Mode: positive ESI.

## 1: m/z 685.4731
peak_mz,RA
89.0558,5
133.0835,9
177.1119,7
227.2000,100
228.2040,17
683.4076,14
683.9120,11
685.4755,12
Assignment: [M+H]+ of C34H68O13; probably CCCCCCCCCCCC(=O)OCCOCCOCCOCCOCCOCCOCCOCCOCCOCCOCCO or a near isomer. (p = 0.72). Eluted at 4.7 min.
Chance of each structure for C34H68O13 [M+H]+: CCCCCCCCCCCC(=O)OCCOCCOCCOCCOCCOCCOCCOCCOCCOCCOCCO: 72% | not listed: 28%

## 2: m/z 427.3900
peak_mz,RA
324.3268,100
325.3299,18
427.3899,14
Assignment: [M+H]+ of C25H50N2O3; a weak lead is carboxymethyl-dimethyl-[3-(octadecanoylamino)propyl]azanium, CCCCCCCCCCCCCCCCCC(=O)NCCC[N+](C)(C)CC(=O)[O-] or something close to it. (p = 0.69). Eluted at 4.8 min.
Chance of each structure for C25H50N2O3 [M+H]+: carboxymethyl-dimethyl-[3-(octadecanoylamino)propyl]azanium, CCCCCCCCCCCCCCCCCC(=O)NCCC[N+](C)(C)CC(=O)[O-]: 69% | CC(C)CCCCCCCCCCCCCCC(=O)NCCC[N+](C)(C)CC(=O)[O-]: 6% | not listed: 25%

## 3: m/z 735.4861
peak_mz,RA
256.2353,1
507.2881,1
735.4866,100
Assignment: [M+Na]+ of C36H72O13; a weak lead is CCCCCCCCCCCCCC(=O)OCCOCCOCCOCCOCCOCCOCCOCCOCCOCCOCCO or something close to it. This ion alone may not settle the call. (p = 0.67). Eluted at 5.0 min.

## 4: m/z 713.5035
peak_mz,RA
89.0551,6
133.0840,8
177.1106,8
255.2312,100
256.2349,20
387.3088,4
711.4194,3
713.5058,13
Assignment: [M+H]+ of C36H72O13; probably CCCCCCCCCCCCCC(=O)OCCOCCOCCOCCOCCOCCOCCOCCOCCOCCOCCO or a near isomer. (p = 0.71). Eluted at 5.0 min.
Chance of each structure for C36H72O13 [M+H]+: CCCCCCCCCCCCCC(=O)OCCOCCOCCOCCOCCOCCOCCOCCOCCOCCOCCO: 71% | not listed: 29%

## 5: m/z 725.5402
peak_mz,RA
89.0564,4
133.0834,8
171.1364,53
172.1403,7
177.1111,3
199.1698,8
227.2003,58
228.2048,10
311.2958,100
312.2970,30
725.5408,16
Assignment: [M+H]+ of C38H76O12; a weak lead is CCCCCCCCCCCCCCCCCC(=O)OCCOCCOCCOCCOCCOCCOCCOCCOCCOCCO or something close to it. (p = 0.66). Eluted at 5.7 min.
Chance of each structure for C38H76O12 [M+H]+: CCCCCCCCCCCCCCCCCC(=O)OCCOCCOCCOCCOCCOCCOCCOCCOCCOCCO: 66% | not listed: 34%

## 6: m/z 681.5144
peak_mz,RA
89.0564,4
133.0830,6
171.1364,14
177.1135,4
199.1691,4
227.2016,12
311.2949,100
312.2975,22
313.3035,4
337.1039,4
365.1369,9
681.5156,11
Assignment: [M+H]+ of C36H72O11; a weak lead is CCCCCCCCCCCCCCCCCC(=O)OCCOCCOCCOCCOCCOCCOCCOCCOCCO or something close to it. Likely class: Fatty Acyls. (p = 0.53). Eluted at 5.8 min.
Chance of each structure for C36H72O11 [M+H]+: CCCCCCCCCCCCCCCCCC(=O)OCCOCCOCCOCCOCCOCCOCCOCCOCCO: 53% | not listed: 47%

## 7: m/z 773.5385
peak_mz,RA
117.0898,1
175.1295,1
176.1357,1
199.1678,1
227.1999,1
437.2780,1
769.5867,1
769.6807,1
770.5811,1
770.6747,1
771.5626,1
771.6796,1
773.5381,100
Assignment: Best ion formula, uncertain: C44H79NaO7P+. This ion alone may not settle the call. Eluted at 6.0 min.

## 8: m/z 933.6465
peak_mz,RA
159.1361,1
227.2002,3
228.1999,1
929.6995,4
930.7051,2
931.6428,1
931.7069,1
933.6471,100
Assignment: Best ion formula, uncertain: C48H94NaO15+. Eluted at 6.3 min.

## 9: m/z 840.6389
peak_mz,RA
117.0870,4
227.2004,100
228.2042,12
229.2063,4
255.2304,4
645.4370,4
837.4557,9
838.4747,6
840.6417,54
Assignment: [M+NH4]+ of C44H86O13; probably CCCCCCCCCCCC(=O)OCCOCCOCCOCCOCCOCCOCCOCCOCCOCCOC(=O)CCCCCCCCCCC or a near isomer. (p = 0.76). Eluted at 6.3 min.
Chance of each structure for C44H86O13 [M+NH4]+: CCCCCCCCCCCC(=O)OCCOCCOCCOCCOCCOCCOCCOCCOCCOCCOC(=O)CCCCCCCCCCC: 76% | not listed: 24%

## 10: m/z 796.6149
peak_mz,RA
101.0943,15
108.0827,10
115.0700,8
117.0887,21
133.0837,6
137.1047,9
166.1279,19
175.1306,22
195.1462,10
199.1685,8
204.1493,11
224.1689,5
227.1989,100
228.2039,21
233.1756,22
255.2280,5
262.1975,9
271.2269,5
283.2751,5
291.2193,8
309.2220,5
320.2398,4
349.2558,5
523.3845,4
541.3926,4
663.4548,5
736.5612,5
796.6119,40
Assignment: Best ion formula, uncertain: C42H86NO12+. This spectrum alone may not be enough to confirm it. (p = 0.58). Eluted at 6.4 min.

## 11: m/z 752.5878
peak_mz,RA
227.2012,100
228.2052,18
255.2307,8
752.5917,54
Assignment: [M+NH4]+ of C40H78O11; probably CCCCCCCCCCCC(=O)OCCOCCOCCOCCOCCOCCOCCOCCOC(=O)CCCCCCCCCCC or a near isomer. Likely class: Glycerolipids. (p = 0.75). Eluted at 6.4 min.
Chance of each structure for C40H78O11 [M+NH4]+: CCCCCCCCCCCC(=O)OCCOCCOCCOCCOCCOCCOCCOCCOC(=O)CCCCCCCCCCC: 75% | not listed: 25%

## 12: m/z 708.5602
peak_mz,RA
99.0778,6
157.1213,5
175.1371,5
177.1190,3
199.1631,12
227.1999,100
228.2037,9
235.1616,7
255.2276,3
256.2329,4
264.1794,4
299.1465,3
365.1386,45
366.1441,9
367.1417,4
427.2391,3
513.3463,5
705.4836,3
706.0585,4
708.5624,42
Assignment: Best ion formula, uncertain: C38H78NO10+. (p = 0.76). Eluted at 6.5 min.
Chance of each structure for C38H74O10 [M+NH4]+: CCCCCCCCCCCC(=O)OCCOCCOCCOCCOCCOCCOCCOC(=O)CCCCCCCCCCC: 49% | not listed: 51%

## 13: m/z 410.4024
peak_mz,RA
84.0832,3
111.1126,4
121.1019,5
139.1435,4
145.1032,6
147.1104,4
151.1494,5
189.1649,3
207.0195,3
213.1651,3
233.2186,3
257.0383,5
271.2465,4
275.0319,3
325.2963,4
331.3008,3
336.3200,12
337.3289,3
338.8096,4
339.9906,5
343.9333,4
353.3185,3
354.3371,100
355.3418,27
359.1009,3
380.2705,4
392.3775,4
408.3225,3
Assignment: Precursor loses C4H8 to 354.3371. Tentative formulas, best first: C26H52NO2+ (43% of fragment height). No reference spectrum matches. Eluted at 6.5 min.

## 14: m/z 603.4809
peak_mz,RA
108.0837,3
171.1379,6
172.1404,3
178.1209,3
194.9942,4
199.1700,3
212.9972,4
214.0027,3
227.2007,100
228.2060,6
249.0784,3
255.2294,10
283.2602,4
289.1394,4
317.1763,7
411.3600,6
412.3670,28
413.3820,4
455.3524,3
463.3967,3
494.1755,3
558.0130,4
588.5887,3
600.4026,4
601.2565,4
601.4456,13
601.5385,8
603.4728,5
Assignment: Best ion formula, uncertain: C34H67O8+. (p = 0.53). Eluted at 6.6 min.
Chance of each structure for C34H66O8 [M+H]+: CCCCCCCCCCCC(=O)OCCOCCOCCOCCOCCOC(=O)CCCCCCCCCCC: 22% | CCCCCCCCCCCCCC(O)OC(=O)CC(CCCCCCCCCCC)OC1OC(C)C(O)C(O)C1O: 3% | not listed: 75%

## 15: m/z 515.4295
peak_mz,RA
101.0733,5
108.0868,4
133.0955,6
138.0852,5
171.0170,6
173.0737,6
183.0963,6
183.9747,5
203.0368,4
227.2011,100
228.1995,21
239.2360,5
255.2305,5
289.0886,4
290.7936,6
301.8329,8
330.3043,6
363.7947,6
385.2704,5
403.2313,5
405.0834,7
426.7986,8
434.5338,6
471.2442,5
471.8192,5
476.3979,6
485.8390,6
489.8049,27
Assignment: Best ion formula, uncertain: C30H59O6+. (p = 0.57). Eluted at 6.7 min.
Chance of each structure for C30H58O6 [M+H]+: 2-[2-(2-dodecanoyloxyethoxy)ethoxy]ethyl dodecanoate, CCCCCCCCCCCC(=O)OCCOCCOCCOC(=O)CCCCCCCCCCC: 14% | not listed: 86%

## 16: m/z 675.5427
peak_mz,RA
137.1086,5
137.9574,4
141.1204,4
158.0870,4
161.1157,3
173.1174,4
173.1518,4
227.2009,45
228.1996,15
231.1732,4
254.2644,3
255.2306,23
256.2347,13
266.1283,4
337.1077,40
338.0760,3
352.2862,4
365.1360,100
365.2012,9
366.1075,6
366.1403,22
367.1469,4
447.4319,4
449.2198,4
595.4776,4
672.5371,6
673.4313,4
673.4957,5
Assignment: Tentative formulas, best first: C37H76N2O6P+ (85% of fragment height). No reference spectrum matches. Eluted at 6.9 min.

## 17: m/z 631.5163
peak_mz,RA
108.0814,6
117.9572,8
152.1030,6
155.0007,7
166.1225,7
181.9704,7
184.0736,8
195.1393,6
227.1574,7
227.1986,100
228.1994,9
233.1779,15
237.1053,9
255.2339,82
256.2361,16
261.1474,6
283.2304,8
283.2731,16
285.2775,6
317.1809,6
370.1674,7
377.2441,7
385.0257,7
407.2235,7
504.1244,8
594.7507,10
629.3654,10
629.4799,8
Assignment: Low-mass fragments fit 108.0814 C7H10N+. No confident formula. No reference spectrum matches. Eluted at 7.0 min.

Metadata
Source: Homo sapiens
Acquired on: maXis
Study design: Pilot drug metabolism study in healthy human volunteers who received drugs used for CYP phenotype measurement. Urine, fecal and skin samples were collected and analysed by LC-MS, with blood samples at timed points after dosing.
Sample metadata: clinical group: healthy; material: skin
Data set: DrugMetabolism
Keywords: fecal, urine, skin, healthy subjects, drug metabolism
